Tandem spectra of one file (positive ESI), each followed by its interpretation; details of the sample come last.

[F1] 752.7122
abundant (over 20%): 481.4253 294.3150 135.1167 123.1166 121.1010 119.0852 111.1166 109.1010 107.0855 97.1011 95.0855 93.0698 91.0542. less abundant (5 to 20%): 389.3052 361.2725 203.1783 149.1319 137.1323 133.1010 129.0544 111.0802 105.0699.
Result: Tentative composition C47H94NO5+. A better scan would help confirm this. tR 67.7 min.
Peak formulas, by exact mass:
  m/z 481.4253 C30H57O4+
  m/z 389.3052 C25H41O3+
  m/z 361.2725 C23H37O3+
  m/z 294.3150 C20H40N+
  m/z 203.1783 C15H23+
  m/z 149.1319 C11H17+
  m/z 137.1323 C10H17+
  m/z 135.1167 C10H15+
  m/z 133.1010 C10H13+
  m/z 129.0544 C6H9O3+
  m/z 123.1166 C9H15+
  m/z 121.1010 C9H13+
  m/z 119.0852 C9H11+
  m/z 111.1166 C8H15+
  m/z 111.0802 C7H11O+
  m/z 109.1010 C8H13+
  m/z 107.0855 C8H11+
  m/z 105.0699 C8H9+
  m/z 97.1011 C7H13+
  m/z 95.0855 C7H11+
  m/z 93.0698 C7H9+
  m/z 91.0542 C7H7+

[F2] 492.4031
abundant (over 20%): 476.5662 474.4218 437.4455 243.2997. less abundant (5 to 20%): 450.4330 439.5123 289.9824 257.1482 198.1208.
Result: Tentative composition C30H54NO4+. A better scan would help confirm this. tR 67.8 min.

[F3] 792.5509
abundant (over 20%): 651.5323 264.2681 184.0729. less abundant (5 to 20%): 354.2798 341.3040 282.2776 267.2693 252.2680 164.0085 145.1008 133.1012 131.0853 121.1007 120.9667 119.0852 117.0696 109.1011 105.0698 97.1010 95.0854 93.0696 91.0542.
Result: Ion formula C45H79NO8P+; adduct and structure open. Class: Glycerophospholipids. tR 67.8 min.
Peak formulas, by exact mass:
  m/z 354.2798 C24H36NO+
  m/z 341.3040 C21H41O3+
  m/z 282.2776 C18H36NO+
  m/z 267.2693 C18H35O+
  m/z 264.2681 C18H34N+
  m/z 252.2680 C17H34N+
  m/z 184.0729 C5H15NO4P+
  m/z 145.1008 C11H13+
  m/z 133.1012 C10H13+
  m/z 131.0853 C10H11+
  m/z 121.1007 C9H13+
  m/z 119.0852 C9H11+
  m/z 117.0696 C9H9+
  m/z 109.1011 C8H13+
  m/z 105.0698 C8H9+
  m/z 97.1010 C7H13+
  m/z 95.0854 C7H11+
  m/z 93.0696 C7H9+
  m/z 91.0542 C7H7+

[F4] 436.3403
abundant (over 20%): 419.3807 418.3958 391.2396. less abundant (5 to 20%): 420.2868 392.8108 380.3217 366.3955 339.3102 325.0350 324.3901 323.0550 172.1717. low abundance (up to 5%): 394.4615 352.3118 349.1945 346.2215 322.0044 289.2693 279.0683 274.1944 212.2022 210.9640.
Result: Tentative composition C26H46NO4+. Some main peaks are unassigned, so the spectrum may be mixed. tR 67.9 min.

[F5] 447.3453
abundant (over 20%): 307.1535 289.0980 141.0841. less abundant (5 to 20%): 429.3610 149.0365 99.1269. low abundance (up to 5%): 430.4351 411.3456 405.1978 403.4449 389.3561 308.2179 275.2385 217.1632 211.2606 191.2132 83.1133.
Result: Tentative composition C28H47O4+. A better scan would help confirm this. Some main peaks are unassigned, so the spectrum may be mixed. tR 68.0 min.

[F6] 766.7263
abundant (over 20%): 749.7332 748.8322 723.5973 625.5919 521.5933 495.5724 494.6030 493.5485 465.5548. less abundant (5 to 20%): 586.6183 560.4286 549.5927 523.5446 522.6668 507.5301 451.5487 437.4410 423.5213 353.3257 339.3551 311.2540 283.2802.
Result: Tentative composition C48H96NO5+. tR 68.0 min.

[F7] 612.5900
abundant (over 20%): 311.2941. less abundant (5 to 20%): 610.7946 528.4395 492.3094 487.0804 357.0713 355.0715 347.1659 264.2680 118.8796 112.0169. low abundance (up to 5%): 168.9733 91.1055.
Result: Ion C38H78NO4+, likely [M+NH4]+ of C38H74O4; structure open. Class: Fatty Acyls. tR 68.1 min.
Possible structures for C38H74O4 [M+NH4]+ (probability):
  Glycol distearate, CCCCCCCCCCCCCCCCCC(=O)OCCOC(=O)CCCCCCCCCCCCCCCCC (38%)
  octatriacontanedioic acid, O=C(O)CCCCCCCCCCCCCCCCCCCCCCCCCCCCCCCCCCCCC(=O)O (4%)
  other (58%)
Peak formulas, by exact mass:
  m/z 311.2941 C20H39O2+
  m/z 264.2680 C18H34N+

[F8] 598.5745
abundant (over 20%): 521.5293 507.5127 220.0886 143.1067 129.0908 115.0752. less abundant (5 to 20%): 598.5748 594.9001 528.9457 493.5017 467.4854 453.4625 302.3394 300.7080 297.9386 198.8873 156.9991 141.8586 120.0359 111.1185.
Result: Tentative composition C37H76NO4+. tR 68.1 min.
Peak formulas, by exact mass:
  m/z 598.5748 C37H76NO4+ precursor
  m/z 521.5293 C35H69O2+ loss of C2H7NO2
  m/z 507.5127 C34H67O2+ loss of C3H9NO2
  m/z 143.1067 C8H15O2+
  m/z 129.0908 C7H13O2+
  m/z 115.0752 C6H11O2+

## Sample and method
Species: Mus musculus
Mass spectrometer: LTQ Orbitrap Velos
Material: brain cortex
Strain: C57BL/6J
Extract: MPLEx chloroform/methanol, lipid phase
Method: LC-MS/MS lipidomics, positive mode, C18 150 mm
Time: 1 days
Treatment: wild-type West Nile virus
Project: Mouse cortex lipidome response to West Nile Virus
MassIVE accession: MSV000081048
